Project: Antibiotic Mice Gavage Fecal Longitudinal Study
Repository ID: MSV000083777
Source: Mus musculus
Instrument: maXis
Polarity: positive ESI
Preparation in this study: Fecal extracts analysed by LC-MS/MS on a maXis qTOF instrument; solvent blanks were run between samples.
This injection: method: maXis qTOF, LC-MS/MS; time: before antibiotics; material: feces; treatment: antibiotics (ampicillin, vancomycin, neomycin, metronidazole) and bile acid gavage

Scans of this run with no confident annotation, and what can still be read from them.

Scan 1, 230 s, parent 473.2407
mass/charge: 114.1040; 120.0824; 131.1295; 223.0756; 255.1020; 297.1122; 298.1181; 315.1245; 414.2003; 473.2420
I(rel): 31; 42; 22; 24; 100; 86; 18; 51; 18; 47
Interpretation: Main product ions: 315.1245 C18H19O5+, 297.1122 C18H17O4+, 255.1020 C16H15O3+. Best ion formula, uncertain: C24H33N4O6+.

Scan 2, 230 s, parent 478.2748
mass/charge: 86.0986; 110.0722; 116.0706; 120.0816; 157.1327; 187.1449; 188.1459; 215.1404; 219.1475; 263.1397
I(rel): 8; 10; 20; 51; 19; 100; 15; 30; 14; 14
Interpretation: Low-mass fragments fit 120.0816 C8H10N+, 116.0706 C5H10NO2+. Commonly read as 120.0816 (phenylalanine immonium), though other structures fit. No formula scored well. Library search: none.

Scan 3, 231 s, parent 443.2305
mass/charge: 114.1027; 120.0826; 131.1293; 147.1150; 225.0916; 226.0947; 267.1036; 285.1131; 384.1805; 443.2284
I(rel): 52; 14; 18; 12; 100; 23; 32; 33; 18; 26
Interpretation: Best ion formula, uncertain: C23H31N4O5+. A better scan would help confirm this.

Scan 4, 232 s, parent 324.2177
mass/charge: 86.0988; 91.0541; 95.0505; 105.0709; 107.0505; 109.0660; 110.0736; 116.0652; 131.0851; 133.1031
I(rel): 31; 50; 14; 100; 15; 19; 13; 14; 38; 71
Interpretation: Best ion formula, uncertain: C18H30NO4+. A better scan would help confirm this.

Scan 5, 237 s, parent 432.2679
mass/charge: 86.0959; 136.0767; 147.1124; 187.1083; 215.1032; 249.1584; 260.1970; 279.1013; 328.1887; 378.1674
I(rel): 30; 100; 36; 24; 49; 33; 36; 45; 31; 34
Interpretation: Low-mass fragments fit 86.0959 C5H12N+. Commonly read as 86.0959 (leucine or isoleucine immonium), though other structures fit. No formula scored well. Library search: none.

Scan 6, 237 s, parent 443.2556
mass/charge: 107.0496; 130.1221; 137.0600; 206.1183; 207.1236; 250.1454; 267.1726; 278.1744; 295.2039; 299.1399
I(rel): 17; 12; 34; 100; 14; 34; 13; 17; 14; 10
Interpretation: Best ion formula, uncertain: C25H35N2O5+. A better scan would help confirm this.
Chance of each structure for C25H34N2O5 [M+H]+: 0.10 O=C(CCc1ccc(O)cc1)NCCCN(CCCCO)C(=O)CCc1ccc(O)cc1 (in silico); 0.90 none of these

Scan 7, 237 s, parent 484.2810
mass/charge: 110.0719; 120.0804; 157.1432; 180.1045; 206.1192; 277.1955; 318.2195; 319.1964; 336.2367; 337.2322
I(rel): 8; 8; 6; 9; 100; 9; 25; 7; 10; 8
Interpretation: Low-mass fragments fit 157.1432 C7H17N4+. No formula scored well. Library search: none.

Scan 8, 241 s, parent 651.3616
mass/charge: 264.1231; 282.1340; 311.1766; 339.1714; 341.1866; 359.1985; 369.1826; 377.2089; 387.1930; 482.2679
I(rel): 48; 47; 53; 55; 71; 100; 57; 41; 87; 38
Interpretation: Ion C32H51N4O10+, likely [M+H]+ of C32H50N4O10; structure open. A better scan would help confirm this.
Chance of each structure for C32H50N4O10 [M+H]+: 0.14 CC(C)CC(NC(=O)C(Cc1ccccc1)NCC(=O)C(O)C(O)C(O)CO)C(=O)NC(CC(C)C)C(=O)N1CCCC1C(=O)O (in silico); 0.86 none of these

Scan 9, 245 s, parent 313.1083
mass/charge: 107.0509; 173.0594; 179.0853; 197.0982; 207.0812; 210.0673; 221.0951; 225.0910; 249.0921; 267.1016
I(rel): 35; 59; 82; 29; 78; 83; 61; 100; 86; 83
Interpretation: Mass differences fit CH2O2 + H2O to 249.0921. Peaks explained: 249.0921 C17H13O2+, 225.0910 C15H13O2+. Ion C18H17O5+, likely [M+H]+ of C18H16O5; structure open.

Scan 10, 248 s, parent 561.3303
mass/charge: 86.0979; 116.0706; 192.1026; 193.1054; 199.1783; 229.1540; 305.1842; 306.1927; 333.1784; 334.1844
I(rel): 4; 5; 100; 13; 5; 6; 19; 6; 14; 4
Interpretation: Ion C29H45N4O7+, likely [M+H]+ of C29H44N4O7; structure open. A better scan would help confirm this.

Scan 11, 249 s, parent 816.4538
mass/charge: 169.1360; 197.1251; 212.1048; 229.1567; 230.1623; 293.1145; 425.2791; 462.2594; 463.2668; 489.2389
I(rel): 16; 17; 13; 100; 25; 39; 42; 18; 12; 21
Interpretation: No formula scored well. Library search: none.

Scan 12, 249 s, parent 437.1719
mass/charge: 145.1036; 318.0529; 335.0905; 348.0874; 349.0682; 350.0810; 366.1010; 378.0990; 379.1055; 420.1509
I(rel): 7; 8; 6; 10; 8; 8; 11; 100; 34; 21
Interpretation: Mass differences fit NH3 to 420.1509, C3H9N to 378.0990. No formula scored well. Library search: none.

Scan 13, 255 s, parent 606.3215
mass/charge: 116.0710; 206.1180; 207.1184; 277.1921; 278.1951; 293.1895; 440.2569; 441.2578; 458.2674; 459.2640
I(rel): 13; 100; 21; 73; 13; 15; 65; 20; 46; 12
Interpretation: Low-mass fragments fit 116.0710 C5H10NO2+. Tentative formulas, best first: C32H48NO10+, score 0.13. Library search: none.

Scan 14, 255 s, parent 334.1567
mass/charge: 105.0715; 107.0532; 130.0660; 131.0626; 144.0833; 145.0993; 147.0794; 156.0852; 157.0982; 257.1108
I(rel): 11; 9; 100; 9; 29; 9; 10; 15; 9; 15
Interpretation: Ion C20H20N3O2+, likely [M+H]+ of C20H19N3O2; structure open. A better scan would help confirm this.

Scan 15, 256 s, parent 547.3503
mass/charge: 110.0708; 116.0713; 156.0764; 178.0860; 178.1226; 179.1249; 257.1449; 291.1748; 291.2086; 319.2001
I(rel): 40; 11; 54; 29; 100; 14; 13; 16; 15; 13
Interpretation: Low-mass fragments fit 116.0713 C5H10NO2+. No formula scored well. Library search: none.

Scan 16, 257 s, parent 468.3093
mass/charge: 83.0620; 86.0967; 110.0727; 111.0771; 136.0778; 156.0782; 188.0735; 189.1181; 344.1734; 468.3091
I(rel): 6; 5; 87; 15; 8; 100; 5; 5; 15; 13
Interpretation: Best ion formula, uncertain: C24H42N3O6+. A better scan would help confirm this.

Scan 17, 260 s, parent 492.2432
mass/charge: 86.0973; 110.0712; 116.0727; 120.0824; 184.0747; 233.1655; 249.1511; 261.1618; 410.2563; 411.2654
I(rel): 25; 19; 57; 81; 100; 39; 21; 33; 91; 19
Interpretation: Low-mass fragments fit 86.0973 C5H12N+. No formula scored well. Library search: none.

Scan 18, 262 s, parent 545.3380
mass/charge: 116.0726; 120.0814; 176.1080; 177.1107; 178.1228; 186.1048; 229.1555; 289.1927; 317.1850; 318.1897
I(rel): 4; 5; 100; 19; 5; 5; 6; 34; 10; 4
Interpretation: Low-mass fragments fit 120.0814 C8H10N+. Tentative formulas, best first: C31H49N2O4S+, score 0.09. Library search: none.

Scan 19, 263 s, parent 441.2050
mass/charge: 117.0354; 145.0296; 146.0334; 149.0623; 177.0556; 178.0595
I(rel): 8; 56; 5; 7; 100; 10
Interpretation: No formula scored well. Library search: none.

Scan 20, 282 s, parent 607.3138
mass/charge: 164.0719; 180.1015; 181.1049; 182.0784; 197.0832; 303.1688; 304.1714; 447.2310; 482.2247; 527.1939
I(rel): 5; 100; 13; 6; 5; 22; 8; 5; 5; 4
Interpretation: Ion C33H43N4O7+, likely [M+H]+ of C33H42N4O7; structure open. Class: Tetrapyrroles and derivatives.

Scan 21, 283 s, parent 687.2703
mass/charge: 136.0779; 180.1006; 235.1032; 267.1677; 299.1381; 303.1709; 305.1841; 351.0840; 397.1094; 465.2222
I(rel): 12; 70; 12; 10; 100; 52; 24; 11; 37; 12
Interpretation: No formula scored well. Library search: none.

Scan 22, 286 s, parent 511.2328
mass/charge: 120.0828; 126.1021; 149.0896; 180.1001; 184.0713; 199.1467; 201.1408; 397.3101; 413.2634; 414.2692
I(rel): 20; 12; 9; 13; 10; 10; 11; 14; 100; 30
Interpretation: Best ion formula, uncertain: C24H40NaO8S+. A better scan would help confirm this.

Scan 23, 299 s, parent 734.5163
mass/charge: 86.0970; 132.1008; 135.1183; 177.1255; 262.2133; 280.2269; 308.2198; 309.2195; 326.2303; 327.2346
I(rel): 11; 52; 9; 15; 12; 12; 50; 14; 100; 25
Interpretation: Low-mass fragments fit 135.1183 C10H15+, 86.0970 C5H12N+. No formula scored well. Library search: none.

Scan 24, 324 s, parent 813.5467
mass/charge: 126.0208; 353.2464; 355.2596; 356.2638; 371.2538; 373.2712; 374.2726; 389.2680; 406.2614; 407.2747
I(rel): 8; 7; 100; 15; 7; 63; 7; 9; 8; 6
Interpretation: Best ion formula, uncertain: C48H77O10+. A better scan would help confirm this.

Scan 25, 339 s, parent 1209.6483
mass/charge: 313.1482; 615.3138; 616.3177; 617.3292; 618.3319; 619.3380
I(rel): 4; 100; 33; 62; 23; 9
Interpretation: Best ion formula, uncertain: C66H88N8NaO12+. What was isolated is the M+2 isotope of that ion.

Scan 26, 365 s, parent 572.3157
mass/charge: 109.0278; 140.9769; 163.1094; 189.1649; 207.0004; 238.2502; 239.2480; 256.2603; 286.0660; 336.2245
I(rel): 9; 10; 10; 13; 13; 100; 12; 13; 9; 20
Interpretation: No formula scored well. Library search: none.

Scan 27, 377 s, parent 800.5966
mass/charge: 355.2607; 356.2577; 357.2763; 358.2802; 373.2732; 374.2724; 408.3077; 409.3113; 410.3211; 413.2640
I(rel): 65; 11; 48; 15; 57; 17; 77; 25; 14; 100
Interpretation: Assigned ions: 373.2732 C24H37O3+, 357.2763 C24H37O2+, 355.2607 C24H35O2+. Best ion formula, uncertain: C48H82NO8+.
Chance of each structure for C48H78O8 [M+NH4]+: 0.31 CC(CCC(=O)O)C1CCC2C3C(O)CC4CC(OC(=O)CCC(C)C5CCC6C7C(O)CC8CC(O)CCC8(C)C7CC(O)C56C)CCC4(C)C3CCC12C; 0.11 CC(CCC(=O)OC1CCC2(C)C(C1)CC(O)C1C2CC(O)C2(C)C(C(C)CCC(=O)O)CCC12)C1CCC2C3C(O)CC4CC(O)CCC4(C)C3CCC12C; 0.08 CC(CCC(=O)OC1CCC2(C)C(C1)CC(O)C1C2CC(O)C2(C)C(C(C)CCC(=O)O)CCC12)C1CCC2C3CCC4CC(O)CCC4(C)C3CC(O)C12C; 0.50 none of these

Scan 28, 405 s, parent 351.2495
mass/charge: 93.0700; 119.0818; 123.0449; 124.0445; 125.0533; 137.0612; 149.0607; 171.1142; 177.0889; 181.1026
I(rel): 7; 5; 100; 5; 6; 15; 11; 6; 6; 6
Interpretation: Best ion formula, uncertain: C19H36NaO4+. This ion alone may not settle the call.

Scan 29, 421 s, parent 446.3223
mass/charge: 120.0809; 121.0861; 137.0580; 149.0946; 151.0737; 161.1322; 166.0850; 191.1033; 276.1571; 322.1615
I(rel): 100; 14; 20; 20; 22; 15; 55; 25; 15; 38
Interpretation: Fragments: 166.0850 C9H12NO2+, 120.0809 C8H10N+. Best ion formula, uncertain: C27H44NO4+.

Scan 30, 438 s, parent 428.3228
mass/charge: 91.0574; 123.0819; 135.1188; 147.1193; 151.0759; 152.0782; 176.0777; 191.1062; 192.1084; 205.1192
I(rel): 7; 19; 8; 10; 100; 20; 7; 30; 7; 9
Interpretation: Best ion formula, uncertain: C28H43O3+. What was isolated is the M+1 isotope of that ion.

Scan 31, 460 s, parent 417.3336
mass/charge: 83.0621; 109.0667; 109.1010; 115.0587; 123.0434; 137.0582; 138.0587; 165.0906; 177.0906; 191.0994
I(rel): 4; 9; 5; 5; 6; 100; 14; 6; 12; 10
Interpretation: Fragment formulas: 177.0906 C11H13O2+, 165.0906 C10H13O2+, 137.0582 C8H9O2+, 123.0434 C7H7O2+. Best ion formula, uncertain: C27H45O3+.

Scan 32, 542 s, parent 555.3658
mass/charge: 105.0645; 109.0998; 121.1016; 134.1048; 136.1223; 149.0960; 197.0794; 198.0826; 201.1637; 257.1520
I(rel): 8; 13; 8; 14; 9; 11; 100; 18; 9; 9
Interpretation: Low-mass fragments fit 121.1016 C9H13+, 105.0645 C3H9N2O2+. No formula scored well. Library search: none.
